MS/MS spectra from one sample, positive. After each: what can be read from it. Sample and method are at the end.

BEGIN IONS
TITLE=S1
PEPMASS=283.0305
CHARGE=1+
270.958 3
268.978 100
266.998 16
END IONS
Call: Reads as inorganic or metal-containing ion. Estimated probability 0.80. Eluted at 4.1 min.

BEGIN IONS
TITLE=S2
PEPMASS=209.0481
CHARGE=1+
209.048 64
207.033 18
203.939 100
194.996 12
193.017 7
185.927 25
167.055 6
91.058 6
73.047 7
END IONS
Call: Reads as inorganic or metal-containing ion. A better scan would help confirm this. Estimated probability 0.78. Eluted at 4.3 min.

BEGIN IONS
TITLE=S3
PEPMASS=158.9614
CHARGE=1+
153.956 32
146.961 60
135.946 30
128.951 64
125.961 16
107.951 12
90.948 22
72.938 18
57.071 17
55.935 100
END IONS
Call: Reads as inorganic or metal-containing ion. Estimated probability 0.80. Eluted at 4.3 min.

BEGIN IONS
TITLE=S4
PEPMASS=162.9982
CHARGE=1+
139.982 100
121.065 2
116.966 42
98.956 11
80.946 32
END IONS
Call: Reads as inorganic or metal-containing ion. Estimated probability 0.80. Eluted at 4.1 min.

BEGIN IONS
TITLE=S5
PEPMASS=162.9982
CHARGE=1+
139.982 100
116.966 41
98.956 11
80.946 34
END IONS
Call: Reads as inorganic or metal-containing ion. Estimated probability 0.80. Eluted at 4.3 min.

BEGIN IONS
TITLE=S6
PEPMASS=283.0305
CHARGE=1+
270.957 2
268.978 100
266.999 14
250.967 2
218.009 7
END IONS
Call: Reads as inorganic or metal-containing ion. Estimated probability 0.80. Eluted at 4.3 min.

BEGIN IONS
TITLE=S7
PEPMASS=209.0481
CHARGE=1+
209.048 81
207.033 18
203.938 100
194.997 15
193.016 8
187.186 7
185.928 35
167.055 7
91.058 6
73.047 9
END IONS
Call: Reads as inorganic or metal-containing ion. A better scan would help confirm this. Estimated probability 0.78. Eluted at 4.5 min.

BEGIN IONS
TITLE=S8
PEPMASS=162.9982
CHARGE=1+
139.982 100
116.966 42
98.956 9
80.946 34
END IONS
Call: Reads as inorganic or metal-containing ion. Estimated probability 0.80. Eluted at 4.5 min.

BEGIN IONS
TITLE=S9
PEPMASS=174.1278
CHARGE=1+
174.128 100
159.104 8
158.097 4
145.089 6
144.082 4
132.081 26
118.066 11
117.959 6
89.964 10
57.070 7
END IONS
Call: Tentatively 2,2,4-Trimethyl-1,2-dihydroquinoline, CC1=CC(C)(C)Nc2ccccc21 (C12H15N, [M+H]+). Estimated probability 0.64. Eluted at 4.1 min.
Candidates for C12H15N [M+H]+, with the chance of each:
- 2,2,4-Trimethyl-1,2-dihydroquinoline, CC1=CC(C)(C)Nc2ccccc21 0.64
- 3-tert-butyl-1H-indole, CC(C)(C)c1c[nH]c2ccccc12 0.06
- 2-tert-butyl-3H-indole, CC(C)(C)C1=Nc2ccccc2C1 0.04
- other 0.26
Fragment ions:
- 57.070 C4H9+
- 118.066 C8H8N+ (C4H8 lost)
- 132.081 C9H10N+ (C3H6 lost)
- 144.082 C10H10N+ (C2H6 lost)
- 145.089 C10H11N+•
- 158.097 C11H12N+ (CH4 lost)
- 159.104 C11H13N+•
- 174.128 C12H16N+ (precursor)

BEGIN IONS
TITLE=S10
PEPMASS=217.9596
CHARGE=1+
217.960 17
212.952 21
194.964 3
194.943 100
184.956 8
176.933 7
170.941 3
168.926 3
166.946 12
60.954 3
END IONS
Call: Reads as inorganic or metal-containing ion. Estimated probability 0.80. Eluted at 4.1 min.

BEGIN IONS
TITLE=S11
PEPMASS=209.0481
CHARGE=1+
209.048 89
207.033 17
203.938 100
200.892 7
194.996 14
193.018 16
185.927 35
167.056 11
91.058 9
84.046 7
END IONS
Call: Reads as inorganic or metal-containing ion. A better scan would help confirm this. Estimated probability 0.78. Eluted at 4.4 min.

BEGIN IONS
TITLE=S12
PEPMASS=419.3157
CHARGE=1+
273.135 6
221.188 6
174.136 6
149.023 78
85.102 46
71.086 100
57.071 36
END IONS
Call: Ranked ion formulas (unconfirmed): C26H43O4+ (66% of fragment height). Top candidate: [M+H]+ of C26H42O4. If C26H43O4+: peaks explained: 149.023 C8H5O3+, 85.102 C6H13+, 71.086 C5H11+, 57.071 C4H9+. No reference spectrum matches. Eluted at 4.2 min.

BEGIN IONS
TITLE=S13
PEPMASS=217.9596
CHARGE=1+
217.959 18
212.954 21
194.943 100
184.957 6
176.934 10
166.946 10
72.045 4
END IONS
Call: Reads as inorganic or metal-containing ion. Estimated probability 0.80. Eluted at 4.3 min.

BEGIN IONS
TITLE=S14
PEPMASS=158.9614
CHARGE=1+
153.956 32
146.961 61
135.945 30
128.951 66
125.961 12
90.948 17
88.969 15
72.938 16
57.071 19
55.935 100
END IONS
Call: Reads as inorganic or metal-containing ion. Estimated probability 0.80. Eluted at 4.2 min.

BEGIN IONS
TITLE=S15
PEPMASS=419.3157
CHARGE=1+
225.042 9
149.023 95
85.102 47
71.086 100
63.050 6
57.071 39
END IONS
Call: Fragments with one fitting formula: 149.023 C8H5O3+, 85.102 C6H13+. Commonly read as 149.023 (phthalate), though other structures fit. No formula scored well. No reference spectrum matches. Eluted at 4.0 min.

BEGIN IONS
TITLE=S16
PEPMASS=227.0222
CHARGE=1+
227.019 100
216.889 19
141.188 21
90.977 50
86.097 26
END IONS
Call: Reads as inorganic or metal-containing ion. A better scan would help confirm this. Estimated probability 0.78. Eluted at 4.4 min.

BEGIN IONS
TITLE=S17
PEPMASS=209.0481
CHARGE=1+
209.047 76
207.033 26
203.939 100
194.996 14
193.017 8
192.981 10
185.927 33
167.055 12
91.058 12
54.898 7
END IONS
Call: Reads as inorganic or metal-containing ion. A better scan would help confirm this. Estimated probability 0.78. Eluted at 4.1 min.

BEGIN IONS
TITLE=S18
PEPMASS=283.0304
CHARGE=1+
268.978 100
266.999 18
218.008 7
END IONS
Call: Reads as inorganic or metal-containing ion. Estimated probability 0.80. Eluted at 4.2 min.

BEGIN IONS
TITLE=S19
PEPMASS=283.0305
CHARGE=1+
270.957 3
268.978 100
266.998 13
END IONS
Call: Reads as inorganic or metal-containing ion. Estimated probability 0.80. Eluted at 4.0 min.

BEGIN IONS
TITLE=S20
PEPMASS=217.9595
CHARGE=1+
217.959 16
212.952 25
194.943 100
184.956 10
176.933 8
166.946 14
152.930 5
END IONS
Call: Reads as inorganic or metal-containing ion. Estimated probability 0.80. Eluted at 4.0 min.

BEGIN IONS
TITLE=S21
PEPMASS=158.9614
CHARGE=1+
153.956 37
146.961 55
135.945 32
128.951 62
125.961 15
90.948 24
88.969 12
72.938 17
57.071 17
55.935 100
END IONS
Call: Reads as inorganic or metal-containing ion. Estimated probability 0.80. Eluted at 4.1 min.

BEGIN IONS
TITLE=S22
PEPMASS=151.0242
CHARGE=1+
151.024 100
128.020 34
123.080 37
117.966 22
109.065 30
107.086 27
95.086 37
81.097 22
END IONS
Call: Best ion formula, uncertain: C4H7O6+. May be an in-source fragment. Some main peaks are unassigned, so the spectrum may be mixed. Eluted at 4.3 min.

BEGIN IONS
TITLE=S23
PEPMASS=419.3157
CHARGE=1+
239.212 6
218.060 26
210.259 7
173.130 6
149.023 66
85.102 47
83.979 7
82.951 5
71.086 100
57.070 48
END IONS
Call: Ranked ion formulas (unconfirmed): C26H43O4+ (62% of fragment height). Top candidate: [M+H]+ of C26H42O4. If C26H43O4+: fragments: 149.023 C8H5O3+, 85.102 C6H13+, 71.086 C5H11+, 57.070 C4H9+. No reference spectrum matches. Eluted at 4.3 min.

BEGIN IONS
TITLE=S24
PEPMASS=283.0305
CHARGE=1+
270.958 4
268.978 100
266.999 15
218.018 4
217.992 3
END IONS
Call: Reads as inorganic or metal-containing ion. Estimated probability 0.80. Eluted at 4.4 min.

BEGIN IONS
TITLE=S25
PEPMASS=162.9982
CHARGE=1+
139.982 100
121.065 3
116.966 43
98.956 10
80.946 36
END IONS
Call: Reads as inorganic or metal-containing ion. Estimated probability 0.80. Eluted at 4.4 min.

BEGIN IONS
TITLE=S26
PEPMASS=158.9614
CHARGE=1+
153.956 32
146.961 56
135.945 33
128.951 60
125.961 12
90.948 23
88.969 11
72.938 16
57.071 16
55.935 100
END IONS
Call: Reads as inorganic or metal-containing ion. Estimated probability 0.80. Eluted at 4.0 min.

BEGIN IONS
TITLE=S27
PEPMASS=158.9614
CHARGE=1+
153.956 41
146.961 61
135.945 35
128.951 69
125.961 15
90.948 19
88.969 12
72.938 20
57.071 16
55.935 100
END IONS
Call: Reads as inorganic or metal-containing ion. Estimated probability 0.80. Eluted at 4.4 min.

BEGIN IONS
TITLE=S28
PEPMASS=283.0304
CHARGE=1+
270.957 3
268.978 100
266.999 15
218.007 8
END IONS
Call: Reads as inorganic or metal-containing ion. Estimated probability 0.80. Eluted at 4.5 min.

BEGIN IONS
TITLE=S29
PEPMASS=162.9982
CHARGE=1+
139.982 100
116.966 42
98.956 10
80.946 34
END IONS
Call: Reads as inorganic or metal-containing ion. Estimated probability 0.80. Eluted at 4.0 min.

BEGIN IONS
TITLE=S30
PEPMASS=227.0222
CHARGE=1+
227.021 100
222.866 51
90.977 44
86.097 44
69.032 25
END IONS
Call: Reads as inorganic or metal-containing ion. A better scan would help confirm this. Estimated probability 0.78. Eluted at 4.5 min.

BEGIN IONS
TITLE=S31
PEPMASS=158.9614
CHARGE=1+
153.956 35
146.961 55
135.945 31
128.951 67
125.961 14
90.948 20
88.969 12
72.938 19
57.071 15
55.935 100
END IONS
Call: Reads as inorganic or metal-containing ion. Estimated probability 0.80. Eluted at 4.5 min.

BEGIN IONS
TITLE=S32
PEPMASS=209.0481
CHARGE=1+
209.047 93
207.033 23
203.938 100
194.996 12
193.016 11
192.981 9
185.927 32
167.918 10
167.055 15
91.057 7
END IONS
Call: Reads as inorganic or metal-containing ion. A better scan would help confirm this. Estimated probability 0.78. Eluted at 4.0 min.

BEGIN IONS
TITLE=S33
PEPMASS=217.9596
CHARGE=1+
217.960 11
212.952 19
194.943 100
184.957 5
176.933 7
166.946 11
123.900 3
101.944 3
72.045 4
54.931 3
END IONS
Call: Reads as inorganic or metal-containing ion. Estimated probability 0.80. Eluted at 4.5 min.

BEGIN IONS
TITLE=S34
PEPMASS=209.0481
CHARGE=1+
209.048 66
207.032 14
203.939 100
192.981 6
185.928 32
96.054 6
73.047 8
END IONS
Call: Reads as inorganic or metal-containing ion. Estimated probability 0.80. Eluted at 4.2 min.

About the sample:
Sample origin: Nostoc sp. PCC 7120
MS platform: Q Exactive HF
Extract: methanol-water (4:1)
Method: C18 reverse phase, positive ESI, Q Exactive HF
Material: cell pellet
Dataset: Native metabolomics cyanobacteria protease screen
Tags: Native metabolomics, Cyanobacteria, Protease, Inhibitor
